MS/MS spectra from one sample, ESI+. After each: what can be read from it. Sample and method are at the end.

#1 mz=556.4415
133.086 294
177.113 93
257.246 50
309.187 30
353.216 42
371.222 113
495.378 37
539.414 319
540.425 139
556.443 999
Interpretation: C28H62NO9+; most likely C28H58O9 as [M+NH4]+. No structure assigned. Estimated probability 0.90. Retention 6.6 min.
Peak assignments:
- 133.086 = C6H13O3+
- 177.113 = C8H17O4+
- 257.246 = C16H33O2+
- 539.414 = C28H59O9+
- 556.443 = C28H62NO9+ (precursor)
Possible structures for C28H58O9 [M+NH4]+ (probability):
- 49% Octaethylene glycol monododecyl ether, CCCCCCCCCCCCOCCOCCOCCOCCOCCOCCOCCOCCO
- 51% other

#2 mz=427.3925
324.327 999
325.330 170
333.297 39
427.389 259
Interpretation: [M+H]+ of C25H50N2O3; a weak lead is carboxymethyl-dimethyl-[3-(octadecanoylamino)propyl]azanium, CCCCCCCCCCCCCCCCCC(=O)NCCC[N+](C)(C)CC(=O)[O-] or something close to it. Estimated probability 0.57. Retention 6.4 min.
Peak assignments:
- 324.327 = C21H42NO+
- 427.389 = C25H51N2O3+ (precursor)
Possible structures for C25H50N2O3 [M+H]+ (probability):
- 57% carboxymethyl-dimethyl-[3-(octadecanoylamino)propyl]azanium, CCCCCCCCCCCCCCCCCC(=O)NCCC[N+](C)(C)CC(=O)[O-]
- 4% CC(C)CCCCCCCCCCCCCCC(=O)NCCC[N+](C)(C)CC(=O)[O-]
- 39% other

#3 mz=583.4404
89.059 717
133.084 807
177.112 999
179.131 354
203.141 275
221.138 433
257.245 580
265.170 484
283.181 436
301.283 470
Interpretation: [M+H]+ of C30H62O10; a weak lead is Polidocanol, CCCCCCCCCCCCOCCOCCOCCOCCOCCOCCOCCOCCOCCO or something close to it. Much of the strong signal is not assigned to this ion. Retention 6.6 min.

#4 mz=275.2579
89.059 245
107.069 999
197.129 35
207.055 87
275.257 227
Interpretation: [M+H]+ of C16H34O3; probably 2-(2-dodecoxyethoxy)ethanol, CCCCCCCCCCCCOCCOCCO or a near isomer. Class: Organooxygen compounds. Estimated probability 0.71. Retention 6.6 min.
Peak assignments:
- 107.069 = C4H11O3+
- 275.257 = C16H35O3+ (precursor)
Possible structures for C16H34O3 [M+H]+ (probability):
- 71% 2-(2-dodecoxyethoxy)ethanol, CCCCCCCCCCCCOCCOCCO
- 29% other

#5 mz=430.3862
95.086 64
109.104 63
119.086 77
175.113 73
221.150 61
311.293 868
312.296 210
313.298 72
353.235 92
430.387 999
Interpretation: Tentative composition C25H52NO4+. This scan alone may not settle the call. Estimated probability 0.82. Retention 6.5 min.
Peak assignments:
- 95.086 = C7H11+
- 119.086 = C9H11+
- 175.113 = C12H15O+
- 311.293 = C20H39O2+
- 430.387 = C25H52NO4+ (precursor)

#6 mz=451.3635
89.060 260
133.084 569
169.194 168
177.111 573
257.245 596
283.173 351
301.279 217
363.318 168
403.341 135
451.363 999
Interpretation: C24H51O7+; most likely C24H50O7 as [M+H]+. No structure assigned. Retention 6.6 min.

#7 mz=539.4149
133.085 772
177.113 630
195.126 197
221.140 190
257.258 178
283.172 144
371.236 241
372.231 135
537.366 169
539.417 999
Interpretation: C28H59O9+; most likely C28H58O9 as [M+H]+. No structure assigned. Retention 6.6 min.

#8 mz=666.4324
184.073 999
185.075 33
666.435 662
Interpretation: Probably PC 25:1;O2, C33H64NO10P, as [M+H]+. Estimated probability 0.81. Retention 6.5 min.
Peak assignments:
- 184.073 = C5H15NO4P+
- 666.435 = C33H65NO10P+ (precursor)

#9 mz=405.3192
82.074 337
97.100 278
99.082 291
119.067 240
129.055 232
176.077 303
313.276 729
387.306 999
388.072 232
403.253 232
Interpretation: The ion is C22H45O6+. This scan alone may not settle the call. Much of the strong signal is not assigned to this ion. Retention 6.8 min.

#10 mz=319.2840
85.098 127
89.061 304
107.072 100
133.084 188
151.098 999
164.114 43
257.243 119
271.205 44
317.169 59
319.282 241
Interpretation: The ion is C18H39O4+. This scan alone may not settle the call. Retention 6.6 min.

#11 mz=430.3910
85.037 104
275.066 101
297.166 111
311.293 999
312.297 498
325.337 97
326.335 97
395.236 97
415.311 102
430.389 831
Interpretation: Tentative composition C25H52NO4+. This scan alone may not settle the call. Estimated probability 0.80. Retention 6.5 min.
Peak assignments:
- 311.293 = C20H39O2+
- 430.389 = C25H52NO4+ (precursor)

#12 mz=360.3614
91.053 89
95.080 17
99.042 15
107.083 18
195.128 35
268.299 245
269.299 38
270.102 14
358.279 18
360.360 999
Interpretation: [M]+ of C25H46N; a weak lead is Cetalkonium, CCCCCCCCCCCCCCCC[N+](C)(C)Cc1ccccc1 or something close to it. This scan alone may not settle the call. Estimated probability 0.57. Retention 6.6 min.
Peak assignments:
- 268.299 = C18H38N+
- 360.360 = C25H46N+ (precursor)
Possible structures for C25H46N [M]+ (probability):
- 57% Cetalkonium, CCCCCCCCCCCCCCCC[N+](C)(C)Cc1ccccc1
- 10% benzyl-ethyl-methyl-pentadecylazanium, CCCCCCCCCCCCCCC[N+](C)(CC)Cc1ccccc1
- 3% benzyl-(2-ethyltetradecyl)-dimethylazanium, CCCCCCCCCCCCC(CC)C[N+](C)(C)Cc1ccccc1
- 30% other

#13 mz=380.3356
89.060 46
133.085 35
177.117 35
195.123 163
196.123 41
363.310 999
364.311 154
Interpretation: [M+NH4]+ of C20H42O5; probably 3,6,9,12-Tetraoxatetracosan-1-ol, CCCCCCCCCCCCOCCOCCOCCOCCO or a near isomer. Estimated probability 0.84. Retention 6.6 min.
Peak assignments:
- 195.123 = C8H19O5+
- 363.310 = C20H43O5+
Possible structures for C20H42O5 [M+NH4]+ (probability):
- 84% 3,6,9,12-Tetraoxatetracosan-1-ol, CCCCCCCCCCCCOCCOCCOCCOCCO
- 16% other

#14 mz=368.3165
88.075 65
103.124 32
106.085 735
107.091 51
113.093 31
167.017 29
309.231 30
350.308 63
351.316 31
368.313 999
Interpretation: Probably FA 18:2 amide of diethanolamine, C22H41NO3, as [M+H]+. Estimated probability 0.76. Retention 6.4 min.
Peak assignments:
- 88.075 = C4H10NO+
- 106.085 = C4H12NO2+
- 368.313 = C22H42NO3+ (precursor)

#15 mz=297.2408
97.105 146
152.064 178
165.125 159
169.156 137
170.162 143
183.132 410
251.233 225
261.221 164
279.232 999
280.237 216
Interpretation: C18H33O3+; most likely C18H32O3 as [M+H]+. No structure assigned. Much of the strong signal is not assigned to this ion. Retention 6.4 min.

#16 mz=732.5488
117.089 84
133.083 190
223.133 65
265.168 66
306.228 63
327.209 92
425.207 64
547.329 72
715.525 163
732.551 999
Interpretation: Tentative composition C36H78NO13+. This scan alone may not settle the call. Retention 6.5 min.

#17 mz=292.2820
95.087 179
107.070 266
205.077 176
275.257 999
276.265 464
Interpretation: C16H38NO3+; most likely C16H34O3 as [M+NH4]+. No structure assigned. This scan alone may not settle the call. Estimated probability 0.81. Retention 6.7 min.
Peak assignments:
- 107.070 = C4H11O3+
- 275.257 = C16H35O3+
Possible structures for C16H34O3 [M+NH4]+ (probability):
- 38% 2-(2-dodecoxyethoxy)ethanol, CCCCCCCCCCCCOCCOCCO
- 3% 2-[2-(10-methylundecoxy)ethoxy]ethanol, CC(C)CCCCCCCCCOCCOCCO
- 59% other

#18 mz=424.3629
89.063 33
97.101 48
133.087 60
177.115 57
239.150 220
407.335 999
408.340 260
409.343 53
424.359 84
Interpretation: [M+NH4]+ of C22H46O6; probably Laureth-5, CCCCCCCCCCCCOCCOCCOCCOCCOCCO or a near isomer. Estimated probability 0.78. Retention 6.6 min.
Peak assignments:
- 97.101 = C7H13+
- 239.150 = C10H23O6+
- 407.335 = C22H47O6+
- 424.359 = C22H50NO6+ (precursor)
Possible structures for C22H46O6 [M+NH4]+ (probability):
- 78% Laureth-5, CCCCCCCCCCCCOCCOCCOCCOCCOCCO
- 3% CCCCCCCCC(C)CCOCCOCCOCCOCCOCCO
- 19% other

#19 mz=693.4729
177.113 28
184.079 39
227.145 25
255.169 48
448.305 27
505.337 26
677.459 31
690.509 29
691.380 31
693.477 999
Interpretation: Tentative composition C34H70NaO12+. This ion alone may not settle the call. Retention 6.6 min.

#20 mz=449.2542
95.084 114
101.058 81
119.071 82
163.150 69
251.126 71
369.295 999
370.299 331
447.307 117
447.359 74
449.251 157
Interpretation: [M+Na]+ of C20H42O7S; a weak lead is 2-[2-(2-tetradecoxyethoxy)ethoxy]ethyl hydrogen sulfate, CCCCCCCCCCCCCCOCCOCCOCCOS(=O)(=O)O or something close to it. Class: Organic sulfuric acids and derivatives. Estimated probability 0.58. Retention 6.7 min.
Peak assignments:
- 95.084 = C7H11+
- 369.295 = C20H42NaO4+
- 449.251 = C20H42NaO7S+ (precursor)
Possible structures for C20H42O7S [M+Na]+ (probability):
- 58% 2-[2-(2-tetradecoxyethoxy)ethoxy]ethyl hydrogen sulfate, CCCCCCCCCCCCCCOCCOCCOCCOS(=O)(=O)O
- 42% other

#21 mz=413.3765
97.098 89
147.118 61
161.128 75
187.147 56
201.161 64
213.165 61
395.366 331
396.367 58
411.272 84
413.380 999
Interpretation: The ion is C29H49O+. Retention 6.8 min.

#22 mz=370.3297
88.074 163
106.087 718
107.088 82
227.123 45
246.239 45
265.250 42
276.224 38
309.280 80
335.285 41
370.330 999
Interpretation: The ion is C22H44NO3+. This scan alone may not settle the call. Estimated probability 0.98. Retention 6.8 min.
Peak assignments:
- 106.087 = C4H12NO2+
- 265.250 = C18H33O+
- 309.280 = C20H37O2+
- 370.330 = C22H44NO3+ (precursor)

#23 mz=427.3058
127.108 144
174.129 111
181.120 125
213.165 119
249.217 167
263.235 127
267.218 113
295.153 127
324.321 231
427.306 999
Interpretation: Tentative composition C22H44NaO6+. This ion alone may not settle the call. Retention 6.8 min.

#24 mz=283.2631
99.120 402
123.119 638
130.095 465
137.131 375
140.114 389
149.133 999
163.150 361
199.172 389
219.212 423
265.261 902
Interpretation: Tentative composition C18H35O2+. May be an in-source fragment. Much of the strong signal is not assigned to this ion. Retention 6.4 min.

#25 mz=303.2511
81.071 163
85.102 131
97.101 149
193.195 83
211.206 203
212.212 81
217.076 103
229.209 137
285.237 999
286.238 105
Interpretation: The ion is C17H35O4+. Retention 6.5 min.

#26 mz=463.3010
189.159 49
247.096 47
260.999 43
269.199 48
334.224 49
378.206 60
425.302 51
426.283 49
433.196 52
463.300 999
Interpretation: Tentative composition C25H44NaO6+. This ion alone may not settle the call. Retention 6.4 min.

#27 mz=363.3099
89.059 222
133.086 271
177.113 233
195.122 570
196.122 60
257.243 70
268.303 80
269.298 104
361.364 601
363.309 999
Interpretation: The ion is C20H43O5+. Class: Organooxygen compounds. This scan alone may not settle the call. Estimated probability 0.94. Retention 6.6 min.
Peak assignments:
- 195.122 = C8H19O5+
- 363.309 = C20H43O5+ (precursor)

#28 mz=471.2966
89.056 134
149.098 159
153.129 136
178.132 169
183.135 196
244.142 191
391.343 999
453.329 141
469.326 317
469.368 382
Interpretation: The ion is C22H47O8S+. This scan alone may not settle the call. Much of the strong signal is not assigned to this ion. Retention 6.8 min.

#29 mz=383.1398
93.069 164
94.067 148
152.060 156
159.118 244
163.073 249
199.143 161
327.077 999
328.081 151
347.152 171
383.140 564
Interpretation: Tentative composition C22H24O4P+. This scan alone may not settle the call. Retention 6.8 min.

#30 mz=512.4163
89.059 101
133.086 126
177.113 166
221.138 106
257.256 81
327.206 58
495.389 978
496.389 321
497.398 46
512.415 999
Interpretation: [M+NH4]+ of C26H54O8; a weak lead is Dodecylheptaglycol, CCCCCCCCCCCCOCCOCCOCCOCCOCCOCCOCCO or something close to it. Estimated probability 0.66. Retention 6.6 min.
Peak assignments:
- 89.059 = C4H9O2+
- 133.086 = C6H13O3+
- 177.113 = C8H17O4+
- 221.138 = C10H21O5+
- 495.389 = C26H55O8+
- 512.415 = C26H58NO8+ (precursor)
Possible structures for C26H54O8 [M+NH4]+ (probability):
- 66% Dodecylheptaglycol, CCCCCCCCCCCCOCCOCCOCCOCCOCCOCCOCCO
- 34% other

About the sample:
Organism or sample type: Homo sapiens
Mass spectrometer: maXis
Preparation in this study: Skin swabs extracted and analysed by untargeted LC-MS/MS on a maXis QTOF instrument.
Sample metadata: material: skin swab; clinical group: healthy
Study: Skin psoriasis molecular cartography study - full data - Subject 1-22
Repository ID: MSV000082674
